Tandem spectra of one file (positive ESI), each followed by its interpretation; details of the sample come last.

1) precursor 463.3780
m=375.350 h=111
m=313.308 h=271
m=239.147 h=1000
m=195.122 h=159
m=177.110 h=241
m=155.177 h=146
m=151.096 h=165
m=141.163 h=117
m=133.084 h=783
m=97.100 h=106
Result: Tentative composition C29H51O4+. Another ion of the same compound would help confirm this. It comes off at 481 s.

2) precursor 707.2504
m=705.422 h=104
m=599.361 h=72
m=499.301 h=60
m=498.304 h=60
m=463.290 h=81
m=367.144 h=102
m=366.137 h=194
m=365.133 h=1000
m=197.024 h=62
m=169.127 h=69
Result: Tentative composition C32H44NaO16+. It comes off at 338 s.

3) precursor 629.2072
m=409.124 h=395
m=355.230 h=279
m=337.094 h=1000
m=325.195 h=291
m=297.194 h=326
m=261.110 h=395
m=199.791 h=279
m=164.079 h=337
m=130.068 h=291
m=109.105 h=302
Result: Tentative composition C26H38NaO16+. Another ion of the same compound would help confirm this. It comes off at 414 s.

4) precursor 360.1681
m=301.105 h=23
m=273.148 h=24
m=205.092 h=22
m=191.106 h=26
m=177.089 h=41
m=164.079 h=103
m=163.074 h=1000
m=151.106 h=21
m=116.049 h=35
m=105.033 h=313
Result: Tentative composition C16H26NO8+. A better scan would help confirm this. It comes off at 259 s.

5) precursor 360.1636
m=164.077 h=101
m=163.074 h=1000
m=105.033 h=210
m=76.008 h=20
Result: Tentative composition C16H26NO8+. A better scan would help confirm this. It comes off at 50 s.

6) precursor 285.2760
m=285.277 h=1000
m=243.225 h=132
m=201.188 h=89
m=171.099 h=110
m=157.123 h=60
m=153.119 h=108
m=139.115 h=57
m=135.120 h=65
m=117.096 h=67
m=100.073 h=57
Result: Tentative composition C18H37O2+. A better scan would help confirm this. It comes off at 82 s.

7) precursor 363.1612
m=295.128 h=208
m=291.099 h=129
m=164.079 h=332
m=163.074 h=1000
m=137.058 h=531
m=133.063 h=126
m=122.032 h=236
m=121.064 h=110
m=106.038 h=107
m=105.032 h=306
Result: Tentative composition C20H24FO5+. A better scan would help confirm this. It comes off at 174 s.

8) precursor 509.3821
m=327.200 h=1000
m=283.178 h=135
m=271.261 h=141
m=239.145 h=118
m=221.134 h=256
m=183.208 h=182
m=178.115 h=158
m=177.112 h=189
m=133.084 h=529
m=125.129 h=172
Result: Tentative composition C30H53O6+. A better scan would help confirm this. It comes off at 406 s.

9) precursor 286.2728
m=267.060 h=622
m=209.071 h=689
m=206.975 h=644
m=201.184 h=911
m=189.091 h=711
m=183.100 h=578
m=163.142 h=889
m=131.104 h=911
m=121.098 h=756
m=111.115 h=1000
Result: Tentative composition C17H36NO2+. A better scan would help confirm this. It comes off at 69 s.

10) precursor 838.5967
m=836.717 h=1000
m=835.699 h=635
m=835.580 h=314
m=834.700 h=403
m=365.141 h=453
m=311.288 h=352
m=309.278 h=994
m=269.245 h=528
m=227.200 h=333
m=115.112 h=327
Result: Tentative composition C45H85NNaO11+. Another ion of the same compound would help confirm this. It comes off at 579 s.

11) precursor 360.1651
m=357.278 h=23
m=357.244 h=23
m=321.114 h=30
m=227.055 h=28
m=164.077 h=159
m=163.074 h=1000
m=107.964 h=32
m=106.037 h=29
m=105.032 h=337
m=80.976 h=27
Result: Likely formula C16H22O8 ([M+NH4]+, ion C16H26NO8+). A better scan would help confirm this. It comes off at 565 s.

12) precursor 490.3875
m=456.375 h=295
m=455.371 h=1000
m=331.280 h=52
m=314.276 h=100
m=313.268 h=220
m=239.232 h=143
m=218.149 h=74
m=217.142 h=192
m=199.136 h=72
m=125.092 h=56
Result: Tentative composition C30H52NO4+. Another ion of the same compound would help confirm this. It comes off at 473 s.

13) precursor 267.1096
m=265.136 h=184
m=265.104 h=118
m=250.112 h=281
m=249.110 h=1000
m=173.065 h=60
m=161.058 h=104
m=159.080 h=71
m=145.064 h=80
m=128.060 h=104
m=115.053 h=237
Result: Tentative composition C14H16N2NaO2+. Another ion of the same compound would help confirm this. Some main peaks are unassigned, so the spectrum may be mixed. It comes off at 159 s.

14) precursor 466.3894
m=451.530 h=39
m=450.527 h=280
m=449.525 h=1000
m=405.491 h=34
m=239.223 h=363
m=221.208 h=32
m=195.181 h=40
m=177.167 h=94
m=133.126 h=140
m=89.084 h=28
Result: Tentative composition C28H52NO4+. Another ion of the same compound would help confirm this. Some main peaks are unassigned, so the spectrum may be mixed. It comes off at 462 s.

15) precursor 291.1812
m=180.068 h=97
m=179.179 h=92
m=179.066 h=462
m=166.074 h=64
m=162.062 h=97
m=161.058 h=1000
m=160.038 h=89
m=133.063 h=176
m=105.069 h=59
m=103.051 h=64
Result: Tentative composition C15H23N4O2+. It comes off at 431 s.
Chance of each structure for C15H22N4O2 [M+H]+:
  16% COc1ccc(C=CC(=O)NCCCCNC(=N)N)cc1 (in silico)
  84% not listed

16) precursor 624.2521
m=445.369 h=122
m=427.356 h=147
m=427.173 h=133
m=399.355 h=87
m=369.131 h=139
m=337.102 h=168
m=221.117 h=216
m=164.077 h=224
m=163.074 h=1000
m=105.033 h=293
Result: Tentative composition C26H42NO16+. It comes off at 416 s.

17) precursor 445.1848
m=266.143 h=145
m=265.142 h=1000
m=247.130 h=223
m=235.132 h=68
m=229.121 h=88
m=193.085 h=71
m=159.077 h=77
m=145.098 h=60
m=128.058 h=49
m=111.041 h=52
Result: Tentative composition C22H30NaO8+. A better scan would help confirm this. It comes off at 147 s.

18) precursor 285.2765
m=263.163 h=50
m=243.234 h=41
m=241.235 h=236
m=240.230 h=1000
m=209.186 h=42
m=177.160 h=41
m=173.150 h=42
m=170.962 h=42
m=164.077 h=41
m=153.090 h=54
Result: Tentative composition C18H37O2+. A better scan would help confirm this. It comes off at 271 s.

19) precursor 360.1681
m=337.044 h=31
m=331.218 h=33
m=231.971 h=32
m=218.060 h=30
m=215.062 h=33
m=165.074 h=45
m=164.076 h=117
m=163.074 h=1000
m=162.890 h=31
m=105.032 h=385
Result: Likely formula C16H22O8 ([M+NH4]+, ion C16H26NO8+). A better scan would help confirm this. It comes off at 138 s.

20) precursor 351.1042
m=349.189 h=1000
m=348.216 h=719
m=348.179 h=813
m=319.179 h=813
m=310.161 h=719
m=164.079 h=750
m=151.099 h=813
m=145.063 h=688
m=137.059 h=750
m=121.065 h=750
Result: Tentative composition C16H16N4NaO4+. Another ion of the same compound would help confirm this. It comes off at 343 s.

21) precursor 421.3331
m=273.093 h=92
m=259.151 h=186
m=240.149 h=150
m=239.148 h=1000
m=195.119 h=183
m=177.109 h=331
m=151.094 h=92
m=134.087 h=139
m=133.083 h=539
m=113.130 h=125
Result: Tentative composition C26H45O4+. A better scan would help confirm this. Some main peaks are unassigned, so the spectrum may be mixed. It comes off at 408 s.

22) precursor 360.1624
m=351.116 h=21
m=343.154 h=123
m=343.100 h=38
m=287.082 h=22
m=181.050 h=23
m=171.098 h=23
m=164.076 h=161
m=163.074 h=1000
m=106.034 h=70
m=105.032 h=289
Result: Likely formula C16H22O8 ([M+NH4]+, ion C16H26NO8+). A better scan would help confirm this. It comes off at 124 s.

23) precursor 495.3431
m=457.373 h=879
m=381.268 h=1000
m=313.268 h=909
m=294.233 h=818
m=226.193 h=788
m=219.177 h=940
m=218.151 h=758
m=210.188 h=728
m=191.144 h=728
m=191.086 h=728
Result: Tentative composition C30H48NaO4+. Another ion of the same compound would help confirm this. It comes off at 473 s.

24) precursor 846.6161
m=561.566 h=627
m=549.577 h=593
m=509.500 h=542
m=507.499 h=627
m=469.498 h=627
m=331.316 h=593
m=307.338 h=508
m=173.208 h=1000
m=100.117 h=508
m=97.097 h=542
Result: Tentative composition C46H89NO10P+. A better scan would help confirm this. It comes off at 460 s.

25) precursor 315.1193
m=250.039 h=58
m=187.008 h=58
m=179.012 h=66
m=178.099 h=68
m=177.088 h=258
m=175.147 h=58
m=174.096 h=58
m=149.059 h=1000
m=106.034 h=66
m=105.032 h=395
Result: Likely Diethylene glycol dibenzoate, O=C(OCCOCCOC(=O)c1ccccc1)c1ccccc1 (C18H18O5, [M+H]+). Class: Benzene and substituted derivatives. It comes off at 86 s.
Chance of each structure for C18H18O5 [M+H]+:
  83% Diethylene glycol dibenzoate, O=C(OCCOCCOC(=O)c1ccccc1)c1ccccc1
  17% not listed

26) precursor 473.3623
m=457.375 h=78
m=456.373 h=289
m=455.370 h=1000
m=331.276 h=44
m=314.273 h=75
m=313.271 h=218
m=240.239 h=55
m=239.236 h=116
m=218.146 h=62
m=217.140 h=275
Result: Tentative composition C30H49O4+. A better scan would help confirm this. Some main peaks are unassigned, so the spectrum may be mixed. It comes off at 473 s.

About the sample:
Organism: Homo sapiens
MS platform: maXis
Study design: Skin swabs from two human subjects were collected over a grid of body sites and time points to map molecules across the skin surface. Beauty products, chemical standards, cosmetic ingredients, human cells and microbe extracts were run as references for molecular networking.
Material: skin swab
Dataset: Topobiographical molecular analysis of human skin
